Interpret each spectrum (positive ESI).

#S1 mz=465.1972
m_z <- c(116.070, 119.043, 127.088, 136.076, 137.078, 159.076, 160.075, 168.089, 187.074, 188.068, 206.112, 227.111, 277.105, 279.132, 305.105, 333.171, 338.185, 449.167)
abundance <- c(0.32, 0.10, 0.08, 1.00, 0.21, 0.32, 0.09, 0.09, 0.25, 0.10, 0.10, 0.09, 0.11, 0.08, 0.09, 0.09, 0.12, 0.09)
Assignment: Small ions: 116.070 C5H10NO2+. Candidate ion formulas, none certain: C21H29N4O8+, score 0.09. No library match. Retention 2.1 min.

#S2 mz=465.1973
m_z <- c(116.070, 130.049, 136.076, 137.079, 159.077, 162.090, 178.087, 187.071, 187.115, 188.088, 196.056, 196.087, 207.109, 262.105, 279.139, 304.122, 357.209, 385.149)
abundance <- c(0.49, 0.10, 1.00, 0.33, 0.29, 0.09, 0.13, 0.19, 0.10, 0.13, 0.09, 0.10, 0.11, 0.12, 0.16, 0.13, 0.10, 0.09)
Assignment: [2M+Na]+ of C12H15NO3; best candidate, uncertain: hydrocotarnine, COc1c2c(cc3c1OCO3)CCN(C)C2. Another ion of the same compound would help confirm this. Retention 2.2 min.
Assigned peaks: 116.070 C5H10NO2+ | 130.049 C5H8NO3+ | 136.076 C8H10NO+ | 162.090 C10H12NO+ | 188.088 C6H15NNaO4+ | 196.056 C7H11NNaO4+ | 196.087 C14H12O+• | 207.109 C9H16N2NaO2+ | 279.139 C19H19O2+

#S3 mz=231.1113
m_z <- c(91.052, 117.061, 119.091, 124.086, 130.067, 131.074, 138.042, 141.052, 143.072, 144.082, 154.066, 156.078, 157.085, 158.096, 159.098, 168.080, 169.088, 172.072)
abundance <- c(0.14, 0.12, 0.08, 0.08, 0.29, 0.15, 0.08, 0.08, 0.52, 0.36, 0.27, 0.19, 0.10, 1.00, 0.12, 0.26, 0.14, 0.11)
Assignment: Likely Tetrahydroharman-3-carboxylic acid, CC1NC(C(=O)O)Cc2c1[nH]c1ccccc21 (C13H14N2O2, [M+H]+). This scan alone may not settle the call. Retention 2.2 min.
Possible structures for C13H14N2O2 [M+H]+ (probability): Tetrahydroharman-3-carboxylic acid, CC1NC(C(=O)O)Cc2c1[nH]c1ccccc21: 80% | none of these: 20%
Assigned peaks: 131.074 C9H9N+• | 143.072 C10H9N+• | 144.082 C10H10N+ (loss of C3H5NO2) | 158.096 C11H12N+ (loss of C2H3NO2) | 168.080 C12H10N+ (loss of CH5NO2) | 169.088 C12H11N+•

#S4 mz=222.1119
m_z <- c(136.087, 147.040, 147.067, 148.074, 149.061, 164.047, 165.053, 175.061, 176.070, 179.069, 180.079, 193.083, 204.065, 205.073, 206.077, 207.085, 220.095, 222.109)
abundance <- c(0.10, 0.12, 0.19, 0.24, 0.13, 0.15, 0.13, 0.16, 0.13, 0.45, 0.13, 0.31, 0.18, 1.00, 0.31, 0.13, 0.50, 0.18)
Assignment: Composition C12H16NO3+; not identified further. Retention 2.2 min.

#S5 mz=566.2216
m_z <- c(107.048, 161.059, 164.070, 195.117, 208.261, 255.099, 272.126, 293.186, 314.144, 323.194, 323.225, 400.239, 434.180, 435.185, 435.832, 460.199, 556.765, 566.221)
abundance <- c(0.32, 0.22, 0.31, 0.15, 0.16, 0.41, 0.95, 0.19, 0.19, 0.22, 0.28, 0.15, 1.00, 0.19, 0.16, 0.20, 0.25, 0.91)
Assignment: Tentative composition C27H36NO12+. Retention 2.2 min.
Assigned peaks: 107.048 C7H7O+ | 161.059 C10H9O2+ | 164.070 C9H10NO2+ | 195.117 C15H15+ | 255.099 C16H15O3+ | 314.144 C11H24NO9+ | 323.225 C22H29NO+• | 434.180 C22H28NO8+ | 460.199 C24H30NO8+ | 566.221 C27H36NO12+ (precursor)

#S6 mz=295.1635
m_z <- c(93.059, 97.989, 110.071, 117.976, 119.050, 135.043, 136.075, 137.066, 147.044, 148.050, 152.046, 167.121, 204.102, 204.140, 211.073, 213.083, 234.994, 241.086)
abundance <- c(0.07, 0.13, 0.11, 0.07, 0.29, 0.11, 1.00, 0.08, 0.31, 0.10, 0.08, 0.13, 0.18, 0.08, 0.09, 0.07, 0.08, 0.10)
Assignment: Likely formula C15H22N2O4 ([M+H]+, ion C15H23N2O4+). This scan alone may not settle the call. Retention 2.2 min.
Assigned peaks: 119.050 C8H7O+ | 135.043 C8H7O2+ | 136.075 C8H10NO+ | 147.044 C9H7O2+ | 204.102 C12H14NO2+ (loss of C3H9NO2)

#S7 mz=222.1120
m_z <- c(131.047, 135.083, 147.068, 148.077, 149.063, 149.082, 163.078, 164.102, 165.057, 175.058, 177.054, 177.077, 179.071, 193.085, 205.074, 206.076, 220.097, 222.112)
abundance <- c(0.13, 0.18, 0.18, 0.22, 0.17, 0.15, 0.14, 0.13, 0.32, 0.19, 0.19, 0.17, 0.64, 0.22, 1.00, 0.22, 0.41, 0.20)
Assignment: Composition C12H16NO3+; not identified further. Retention 2.2 min.

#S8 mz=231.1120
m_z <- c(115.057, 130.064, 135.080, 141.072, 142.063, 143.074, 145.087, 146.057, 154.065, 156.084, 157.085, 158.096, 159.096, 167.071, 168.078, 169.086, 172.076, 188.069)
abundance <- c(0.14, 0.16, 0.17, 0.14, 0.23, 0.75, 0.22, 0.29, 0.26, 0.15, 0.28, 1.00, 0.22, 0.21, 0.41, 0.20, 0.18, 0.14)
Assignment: Composition C13H15N2O2+; not identified further. This scan alone may not settle the call. Much of the strong signal is not assigned to this ion. Retention 2.3 min.

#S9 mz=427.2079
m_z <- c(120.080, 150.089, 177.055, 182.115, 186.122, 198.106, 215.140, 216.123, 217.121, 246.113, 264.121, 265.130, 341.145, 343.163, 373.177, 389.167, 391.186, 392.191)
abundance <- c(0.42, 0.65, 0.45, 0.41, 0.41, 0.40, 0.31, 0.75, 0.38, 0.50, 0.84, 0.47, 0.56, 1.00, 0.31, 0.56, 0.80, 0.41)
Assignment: Likely formula C20H30N2O8 ([M+H]+, ion C20H31N2O8+). Retention 2.3 min.
Possible structures for C20H30N2O8 [M+H]+ (probability): CC(C)C(NC(=O)C(Cc1ccccc1)NCC(=O)C(O)C(O)C(O)CO)C(=O)O (in silico): 11% | none of these: 89%
Assigned peaks: 120.080 C8H10N+ | 177.055 C10H9O3+ | 216.123 C10H18NO4+ | 217.121 C14H17O2+ | 246.113 C14H16NO3+ | 264.121 C14H18NO4+ | 265.130 C14H19NO4+• | 341.145 C16H23NO7+• | 343.163 C19H23N2O4+ (loss of CH8O4) | 373.177 C20H25N2O5+ (loss of 3 H2O) | 391.186 C20H27N2O6+ (loss of 2 H2O) | 392.191 C20H28N2O6+•

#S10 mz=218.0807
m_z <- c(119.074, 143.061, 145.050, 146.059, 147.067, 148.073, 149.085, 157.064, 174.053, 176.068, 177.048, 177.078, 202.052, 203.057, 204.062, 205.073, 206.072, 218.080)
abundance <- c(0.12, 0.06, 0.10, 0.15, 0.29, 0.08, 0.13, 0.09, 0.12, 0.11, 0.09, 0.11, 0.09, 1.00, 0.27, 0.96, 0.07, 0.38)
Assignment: Tentative composition C12H12NO3+. May be an in-source fragment. Retention 2.3 min.
Assigned peaks: 146.059 C9H8NO+ (loss of C3H4O2) | 147.067 C9H9NO+• | 157.064 C11H9O+ (loss of CH3NO2) | 177.078 C10H11NO2+• | 203.057 C11H9NO3+• | 205.073 C11H11NO3+• | 218.080 C12H12NO3+ (precursor)

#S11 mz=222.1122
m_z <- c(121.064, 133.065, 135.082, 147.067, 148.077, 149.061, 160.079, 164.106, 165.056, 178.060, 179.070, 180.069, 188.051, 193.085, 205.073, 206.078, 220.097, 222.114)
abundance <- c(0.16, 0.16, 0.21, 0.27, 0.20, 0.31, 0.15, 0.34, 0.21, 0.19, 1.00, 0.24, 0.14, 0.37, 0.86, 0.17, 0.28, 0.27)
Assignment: Likely hydrocotarnine, COc1c2c(cc3c1OCO3)CCN(C)C2 (C12H15NO3, [M+H]+). Retention 2.3 min.

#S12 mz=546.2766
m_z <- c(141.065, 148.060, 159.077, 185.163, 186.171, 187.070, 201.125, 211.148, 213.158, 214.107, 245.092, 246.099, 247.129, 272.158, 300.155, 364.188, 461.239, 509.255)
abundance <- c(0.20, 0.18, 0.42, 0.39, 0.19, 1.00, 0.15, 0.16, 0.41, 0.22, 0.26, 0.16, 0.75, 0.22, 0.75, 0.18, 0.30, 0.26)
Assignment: Tentative composition C23H40N5O10+. Retention 2.3 min.
Assigned peaks: 141.065 C6H9N2O2+ | 148.060 C5H10NO4+ | 159.077 C6H11N2O3+ | 186.171 C8H20N5+ | 187.070 C7H11N2O4+ | 201.125 C12H15N3+• | 211.148 C16H19+ | 245.092 C13H13N2O3+ | 246.099 C11H12N5O2+ | 247.129 C10H19N2O5+ | 272.158 C7H22N5O6+ | 300.155 C13H22N3O5+ | 364.188 C18H26N3O5+

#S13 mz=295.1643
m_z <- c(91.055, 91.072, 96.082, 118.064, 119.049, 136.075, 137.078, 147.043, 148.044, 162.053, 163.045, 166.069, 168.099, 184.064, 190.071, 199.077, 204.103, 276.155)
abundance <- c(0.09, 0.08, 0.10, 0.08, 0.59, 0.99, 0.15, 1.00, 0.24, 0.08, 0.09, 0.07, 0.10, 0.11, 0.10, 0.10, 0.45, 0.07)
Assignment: Tentative composition C15H23N2O4+. Retention 2.4 min.
Assigned peaks: 91.055 C7H7+ | 96.082 C6H10N+ | 118.064 C8H8N+ | 119.049 C8H7O+ | 136.075 C8H10NO+ | 147.043 C9H7O2+ | 204.103 C12H14NO2+ (loss of C3H9NO2)

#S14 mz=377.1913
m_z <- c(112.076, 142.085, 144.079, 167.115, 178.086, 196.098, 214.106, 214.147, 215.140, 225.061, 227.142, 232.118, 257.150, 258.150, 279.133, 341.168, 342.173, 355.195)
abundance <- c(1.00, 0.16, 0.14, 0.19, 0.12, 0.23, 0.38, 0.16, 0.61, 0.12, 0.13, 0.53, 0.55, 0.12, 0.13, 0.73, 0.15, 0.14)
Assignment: Likely formula C16H28N2O8 ([M+H]+, ion C16H29N2O8+). Likely class: Carboxylic acids and derivatives. This scan alone may not settle the call. Retention 2.4 min.
Possible structures for C16H28N2O8 [M+H]+ (probability): CC(C)C(NC(=O)C1CCCN1CC1(O)OC(CO)C(O)C1O)C(=O)O (in silico): 10% | CC(C)C(NC(=O)C1CCCN1CC(=O)C(O)C(O)C(O)CO)C(=O)O (in silico): 6% | none of these: 84%
Assigned peaks: 112.076 C6H10NO+ | 142.085 C7H12NO2+ | 144.079 C10H10N+ | 178.086 C10H12NO2+ | 196.098 C13H12N2+• | 214.106 C10H16NO4+ | 214.147 C14H18N2+• | 225.061 C7H13O8+ | 232.118 C10H18NO5+ | 257.150 C12H21N2O4+ | 279.133 C14H19N2O4+ (loss of C2H10O4) | 341.168 C16H25N2O6+ (loss of 2 H2O)

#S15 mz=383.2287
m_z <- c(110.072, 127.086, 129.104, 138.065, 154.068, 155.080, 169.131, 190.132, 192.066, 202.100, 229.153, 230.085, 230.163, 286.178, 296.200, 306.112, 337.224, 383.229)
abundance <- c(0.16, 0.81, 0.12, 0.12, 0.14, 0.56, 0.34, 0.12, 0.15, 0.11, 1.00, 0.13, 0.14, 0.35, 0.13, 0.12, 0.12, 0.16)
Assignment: Likely formula C18H30N4O5 ([M+H]+, ion C18H31N4O5+). Retention 2.4 min.
Possible structures for C18H30N4O5 [M+H]+ (probability): CCC(C)C(NC(=O)C1CCCN1C(=O)CN)C(=O)N1CCCC1C(=O)O: 5% | CC(C)CC(NC(=O)C1CCCN1C(=O)C1CCCN1C(=O)CN)C(=O)O (in silico): 4% | CCC(C)C(NC(=O)C1CCCN1C(=O)C1CCCN1C(=O)CN)C(=O)O (in silico): 4% | none of these: 87%
Assigned peaks: 110.072 C5H8N3+ | 127.086 C6H11N2O+ | 138.065 C6H8N3O+ | 155.080 C7H11N2O2+ | 192.066 C10H10NO3+ | 229.153 C11H21N2O3+ | 230.163 C14H20N3+ | 337.224 C17H29N4O3+ (loss of CH2O2) | 383.229 C18H31N4O5+ (precursor)

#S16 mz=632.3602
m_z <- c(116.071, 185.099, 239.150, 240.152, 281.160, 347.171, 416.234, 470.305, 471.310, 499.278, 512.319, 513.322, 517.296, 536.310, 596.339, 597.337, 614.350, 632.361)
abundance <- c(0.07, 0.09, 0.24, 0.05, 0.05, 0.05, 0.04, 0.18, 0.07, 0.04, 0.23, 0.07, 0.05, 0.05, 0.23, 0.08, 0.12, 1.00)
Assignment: Losses from the precursor: H2O to 614.350, 2 H2O to 596.339, C6H10O5 to 470.305. Small ions: 116.071 C5H10NO2+. No formula scored well. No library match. Retention 2.5 min.

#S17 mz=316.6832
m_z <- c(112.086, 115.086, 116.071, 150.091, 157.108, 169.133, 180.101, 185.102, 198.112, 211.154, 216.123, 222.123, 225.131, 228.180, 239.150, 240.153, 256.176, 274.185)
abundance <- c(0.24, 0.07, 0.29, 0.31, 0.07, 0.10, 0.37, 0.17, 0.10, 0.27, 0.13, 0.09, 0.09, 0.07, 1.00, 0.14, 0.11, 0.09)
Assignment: Small ions: 116.071 C5H10NO2+, 115.086 C5H11N2O+, 112.086 C5H10N3+. No formula scored well. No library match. Retention 2.5 min.

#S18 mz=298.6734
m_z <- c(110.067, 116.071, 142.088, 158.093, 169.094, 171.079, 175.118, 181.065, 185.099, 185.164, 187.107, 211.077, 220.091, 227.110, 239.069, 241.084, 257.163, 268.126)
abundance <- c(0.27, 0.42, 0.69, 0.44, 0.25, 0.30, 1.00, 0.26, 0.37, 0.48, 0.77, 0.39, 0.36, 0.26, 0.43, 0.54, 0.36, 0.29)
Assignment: No formula scored well. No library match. Retention 2.5 min.

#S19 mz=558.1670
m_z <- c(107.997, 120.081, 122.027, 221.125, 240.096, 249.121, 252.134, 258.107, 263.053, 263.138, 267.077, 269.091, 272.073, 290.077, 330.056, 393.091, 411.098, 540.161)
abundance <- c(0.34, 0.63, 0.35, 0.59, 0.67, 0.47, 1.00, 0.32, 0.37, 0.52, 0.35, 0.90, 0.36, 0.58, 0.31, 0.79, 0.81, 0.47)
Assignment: Small ions: 120.081 C8H10N+. No formula scored well. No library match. Retention 2.6 min.

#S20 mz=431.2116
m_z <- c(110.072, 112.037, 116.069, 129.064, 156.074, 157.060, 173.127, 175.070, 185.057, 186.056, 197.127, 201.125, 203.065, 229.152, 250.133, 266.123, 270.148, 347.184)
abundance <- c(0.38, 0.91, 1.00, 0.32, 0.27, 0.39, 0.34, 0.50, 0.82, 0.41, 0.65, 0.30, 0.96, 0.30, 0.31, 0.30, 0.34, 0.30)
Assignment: Small ions: 157.060 C6H9N2O3+, 116.069 C5H10NO2+. No formula scored well. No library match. Retention 2.6 min.

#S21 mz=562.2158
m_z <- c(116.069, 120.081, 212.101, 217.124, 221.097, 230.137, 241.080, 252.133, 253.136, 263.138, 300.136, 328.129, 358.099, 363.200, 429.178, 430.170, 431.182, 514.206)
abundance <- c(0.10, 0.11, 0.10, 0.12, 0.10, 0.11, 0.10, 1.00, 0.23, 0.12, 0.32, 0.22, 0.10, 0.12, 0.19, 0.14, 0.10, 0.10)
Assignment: Losses from the precursor: C5H8O4 to 430.170. Small ions: 120.081 C8H10N+, 116.069 C5H10NO2+. No formula scored well. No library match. Retention 2.6 min.

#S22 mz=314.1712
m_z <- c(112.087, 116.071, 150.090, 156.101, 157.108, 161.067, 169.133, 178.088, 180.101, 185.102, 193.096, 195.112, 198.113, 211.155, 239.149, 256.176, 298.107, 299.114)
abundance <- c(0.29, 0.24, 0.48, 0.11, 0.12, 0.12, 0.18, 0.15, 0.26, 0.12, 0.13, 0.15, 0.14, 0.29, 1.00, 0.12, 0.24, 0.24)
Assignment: Small ions: 116.071 C5H10NO2+. Candidate ion formulas, none certain: C14H24N3O5+, score 0.19. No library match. Retention 2.7 min.

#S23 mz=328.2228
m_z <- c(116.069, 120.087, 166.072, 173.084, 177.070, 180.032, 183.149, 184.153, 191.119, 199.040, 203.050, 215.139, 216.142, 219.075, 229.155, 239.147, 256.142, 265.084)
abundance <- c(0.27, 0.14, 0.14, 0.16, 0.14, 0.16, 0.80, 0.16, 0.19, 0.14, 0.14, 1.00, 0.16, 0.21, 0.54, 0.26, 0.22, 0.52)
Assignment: Tentative composition C16H30N3O4+. Retention 2.7 min.

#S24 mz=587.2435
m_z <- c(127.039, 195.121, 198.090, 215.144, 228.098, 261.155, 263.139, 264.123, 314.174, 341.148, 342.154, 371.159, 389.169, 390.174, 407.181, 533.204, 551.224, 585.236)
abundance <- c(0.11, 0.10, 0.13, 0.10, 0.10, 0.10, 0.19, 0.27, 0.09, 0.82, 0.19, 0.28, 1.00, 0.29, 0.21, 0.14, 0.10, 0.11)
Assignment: Losses from the precursor: C6H12O6 to 407.181, C12H20O10 to 263.139. No formula scored well. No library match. Retention 2.7 min.

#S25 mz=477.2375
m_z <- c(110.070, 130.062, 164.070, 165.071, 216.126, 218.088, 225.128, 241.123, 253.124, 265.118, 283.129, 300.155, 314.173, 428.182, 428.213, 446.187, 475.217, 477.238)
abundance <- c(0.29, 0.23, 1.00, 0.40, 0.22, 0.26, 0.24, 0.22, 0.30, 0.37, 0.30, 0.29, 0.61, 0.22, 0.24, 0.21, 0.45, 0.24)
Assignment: No formula scored well. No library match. Retention 2.8 min.

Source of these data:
The study covers: Homo sapiens, Rattus norvegicus
Acquired on: maXis
Preparation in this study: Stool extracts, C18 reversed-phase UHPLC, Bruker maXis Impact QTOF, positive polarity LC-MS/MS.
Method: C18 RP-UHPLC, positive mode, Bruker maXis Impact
Material: stool
Study: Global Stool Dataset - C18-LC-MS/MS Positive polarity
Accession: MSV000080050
